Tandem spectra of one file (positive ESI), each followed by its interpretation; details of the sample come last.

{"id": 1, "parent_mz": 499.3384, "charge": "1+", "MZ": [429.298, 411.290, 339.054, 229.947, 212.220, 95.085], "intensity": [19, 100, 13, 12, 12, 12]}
Fragments with one fitting formula: 95.085 C7H11+. Candidate ion formulas, none certain: C29H48NaO5+ 0.17. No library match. RT 256 s.

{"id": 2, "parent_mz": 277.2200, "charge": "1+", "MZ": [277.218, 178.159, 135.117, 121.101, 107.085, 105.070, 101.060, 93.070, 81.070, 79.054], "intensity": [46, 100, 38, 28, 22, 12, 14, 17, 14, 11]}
Formula: undetermined. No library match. RT 210 s.

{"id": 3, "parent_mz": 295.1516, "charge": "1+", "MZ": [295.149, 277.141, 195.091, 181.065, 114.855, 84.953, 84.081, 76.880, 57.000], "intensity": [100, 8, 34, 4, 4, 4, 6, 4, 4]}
Mass differences fit H2O to 277.141. Fragments with one fitting formula: 84.081 C5H10N+. Formula: undetermined. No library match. RT 180 s.

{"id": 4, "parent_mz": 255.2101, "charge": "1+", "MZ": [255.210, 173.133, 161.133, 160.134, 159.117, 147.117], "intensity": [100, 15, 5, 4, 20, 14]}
Composition C19H27+; not identified further. This scan alone may not settle the call. RT 409 s.
Structure candidates for C19H30O2 [M+H-2H2O]+, most likely first: CC12CCC3C(CCC4CC(O)CCC43C)C1=CCC2O 6% | CC12C=CCC1C1C(O)CC3CC(O)CCC3(C)C1CC2 5% | not listed 89%

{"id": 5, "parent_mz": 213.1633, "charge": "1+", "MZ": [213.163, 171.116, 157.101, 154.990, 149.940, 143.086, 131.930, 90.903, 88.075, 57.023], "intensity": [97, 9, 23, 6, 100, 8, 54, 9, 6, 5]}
Mass differences fit C4H8 to 157.101. Composition C16H21+; not identified further. This scan alone may not settle the call. Some main peaks are unassigned, so the spectrum may be mixed. RT 316 s.

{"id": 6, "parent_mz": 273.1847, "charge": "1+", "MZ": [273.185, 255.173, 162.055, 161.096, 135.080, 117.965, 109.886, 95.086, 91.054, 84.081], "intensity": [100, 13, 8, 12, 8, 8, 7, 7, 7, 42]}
Fragments with one fitting formula: 135.080 C9H11O+, 95.086 C7H11+, 91.054 C7H7+, 84.081 C5H10N+. Formula: undetermined. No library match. RT 185 s.

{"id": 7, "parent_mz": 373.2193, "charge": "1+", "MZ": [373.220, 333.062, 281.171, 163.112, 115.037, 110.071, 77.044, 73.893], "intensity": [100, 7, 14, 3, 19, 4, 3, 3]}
Fragments with one fitting formula: 163.112 C11H15O+, 110.071 C5H8N3+. Formula: undetermined. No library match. RT 222 s.

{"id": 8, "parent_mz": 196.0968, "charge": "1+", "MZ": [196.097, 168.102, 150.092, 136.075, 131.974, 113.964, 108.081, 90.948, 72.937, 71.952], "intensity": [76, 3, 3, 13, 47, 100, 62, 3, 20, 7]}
Mass differences fit C2H4O2 to 136.075. Ion formula probably C10H14NO3+. The call may need more than this one scan. Some main peaks are unassigned, so the spectrum may be mixed. RT 188 s.

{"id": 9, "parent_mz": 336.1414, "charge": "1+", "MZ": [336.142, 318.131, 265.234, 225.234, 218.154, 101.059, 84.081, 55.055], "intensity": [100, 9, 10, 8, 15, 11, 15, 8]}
Mass differences fit H2O to 318.131. Ion formula probably C15H23NNaO6+. This scan alone may not settle the call. RT 199 s.
Structure candidates for C15H23NO6 [M+Na]+, most likely first: CC(=CCCC(C)C(=O)O)C1CNC(C(=O)O)C1CC(=O)O 10% | not listed 90%

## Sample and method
Species: Rattus norvegicus
Mass spectrometer: Q Exactive
Study design: Rat cecum samples from two sites (MI and NY) were profiled by untargeted metabolomics as part of a study mapping gene-microbiome interactions and their effect on the microbiome and metabolome. Samples are run in plates together with blanks, washes and standard mixes.
Preparation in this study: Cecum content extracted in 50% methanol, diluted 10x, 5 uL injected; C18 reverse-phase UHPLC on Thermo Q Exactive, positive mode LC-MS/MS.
Extract: 50% MeOH
Method: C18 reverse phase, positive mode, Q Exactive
Material: cecum
Setting: site MI
Title: CMI - SEED - Cecum Metabolomics
Accession: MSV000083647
